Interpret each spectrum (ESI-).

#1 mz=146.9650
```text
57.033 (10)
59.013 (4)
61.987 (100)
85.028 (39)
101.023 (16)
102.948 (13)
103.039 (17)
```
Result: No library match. No confident formula. The spectrum may be mixed. Retention time: 276 s. Collision energy 30.

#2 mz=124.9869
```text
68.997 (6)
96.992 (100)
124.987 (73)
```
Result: Ion C5HO4-, likely [M-H]- of C5H2O4; structure open. Confidence 0.84. Retention time: 281 s. Collision energy 30.
Candidates for C5H2O4 [M-H]-, with the chance of each: 4,5-dioxofuran-3-carbaldehyde, O=CC1=COC(=O)C1=O (16%); other (84%)
Assigned peaks: m/z 68.997 C3HO2- (C2O2 lost); m/z 96.992 C4HO3- (CO lost); m/z 124.987 C5HO4- precursor

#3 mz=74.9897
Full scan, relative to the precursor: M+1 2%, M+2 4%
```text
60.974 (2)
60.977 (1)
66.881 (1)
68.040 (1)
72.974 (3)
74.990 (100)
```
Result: Likely inorganic or metal-containing ion. Confidence 0.65. Retention time: 286 s. Collision energy 30.

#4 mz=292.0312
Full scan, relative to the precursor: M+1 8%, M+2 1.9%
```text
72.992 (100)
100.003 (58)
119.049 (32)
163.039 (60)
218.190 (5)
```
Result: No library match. Candidate ion formulas, none certain: C10H14NO5S2- 0.52. Top candidate: [M-H]- of C10H15NO5S2. If C10H14NO5S2-: main product ions: 163.039 C9H7O3-, 119.049 C8H7O-, 100.003 C3H2NO3-, 72.992 C2HO3-. Retention time: 321 s. Collision energy 30.

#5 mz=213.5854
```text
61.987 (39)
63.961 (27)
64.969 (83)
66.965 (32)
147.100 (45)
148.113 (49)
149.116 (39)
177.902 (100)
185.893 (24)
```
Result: Likely inorganic or metal-containing ion. Confidence 0.65. Retention time: 346 s. Collision energy 30.

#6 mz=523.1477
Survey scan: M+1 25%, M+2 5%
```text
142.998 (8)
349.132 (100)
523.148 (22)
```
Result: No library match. No confident formula. By mass alone: 142.998 C5H3O5-. Retention time: 373 s. Collision energy 30.

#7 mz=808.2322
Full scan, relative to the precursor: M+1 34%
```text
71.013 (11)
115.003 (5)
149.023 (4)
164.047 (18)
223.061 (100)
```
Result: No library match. No confident formula. By mass alone: 115.003 C4H3O4-, 71.013 C3H3O2-. Retention time: 381 s. Collision energy 30.

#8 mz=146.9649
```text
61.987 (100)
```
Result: Likely inorganic or metal-containing ion. Confidence 0.65. Retention time: 387 s. Collision energy 30.

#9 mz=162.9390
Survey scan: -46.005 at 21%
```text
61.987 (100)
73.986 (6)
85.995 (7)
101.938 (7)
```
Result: Likely inorganic or metal-containing ion. Confidence 0.65. Retention time: 403 s. Collision energy 30.

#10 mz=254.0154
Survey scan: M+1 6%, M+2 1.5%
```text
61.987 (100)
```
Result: Likely inorganic or metal-containing ion. Confidence 0.65. Retention time: 432 s. Collision energy 30.

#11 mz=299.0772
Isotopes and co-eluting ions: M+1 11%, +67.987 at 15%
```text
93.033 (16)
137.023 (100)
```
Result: Ion C13H15O8-, likely [M-H]- of C13H16O8; structure open. Confidence 0.86. Retention time: 450 s. Collision energy 30.
Candidates for C13H16O8 [M-H]-, with the chance of each: O=C(O)c1ccccc1OC1OC(O)C(O)C(O)C1CO (6%); O=C(O)c1cccc(OC2OC(CO)C(O)C(O)C2O)c1 (6%); Benzoic acid + 1O, O-Hex, O=C(O)c1ccc(OC2OC(CO)C(O)C(O)C2O)cc1 (5%); glucosyl salicylate, O=C(OC1OC(CO)C(O)C(O)C1O)c1ccccc1O (3%); other (80%)
Assigned peaks: m/z 93.033 C6H5O-; m/z 137.023 C7H5O3- (C6H10O5 lost)

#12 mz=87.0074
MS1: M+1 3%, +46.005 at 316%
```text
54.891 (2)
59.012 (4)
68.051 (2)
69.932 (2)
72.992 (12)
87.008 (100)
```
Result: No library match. No confident formula. Mass differences fit CO to 59.012. By mass alone: 72.992 C2HO3-, 59.012 C2H3O2-. Retention time: 455 s. Collision energy 30.

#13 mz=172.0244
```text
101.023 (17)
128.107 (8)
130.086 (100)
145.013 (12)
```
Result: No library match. No confident formula. By mass alone: 101.023 C4H5O3-. The spectrum may be mixed. Retention time: 460 s. Collision energy 30.

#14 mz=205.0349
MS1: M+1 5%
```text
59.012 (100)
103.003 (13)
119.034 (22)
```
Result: Ion C7H9O7-, likely [M-H]- of C7H10O7; structure open. Confidence 0.94. Retention time: 469 s. Collision energy 30.
Assigned peaks: m/z 59.012 C2H3O2- (C5H6O5 lost); m/z 103.003 C3H3O4- (C4H6O3 lost); m/z 119.034 C4H7O4- (C3H2O3 lost)

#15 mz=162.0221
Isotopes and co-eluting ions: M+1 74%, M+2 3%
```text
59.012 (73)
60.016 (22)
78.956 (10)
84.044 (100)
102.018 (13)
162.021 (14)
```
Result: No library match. No confident formula. By mass alone: 102.018 C3H4NO3-, 84.044 C4H6NO-, 59.012 C2H3O2-. Retention time: 470 s. Collision energy 30.

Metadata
Organism or sample type: Arabidopsis thaliana
Acquired on: Thermo Q Exactive HF hybrid Orbitrap
Run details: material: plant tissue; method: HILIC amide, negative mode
Data set: Arabidopsis Nit1 knockout metabolomics
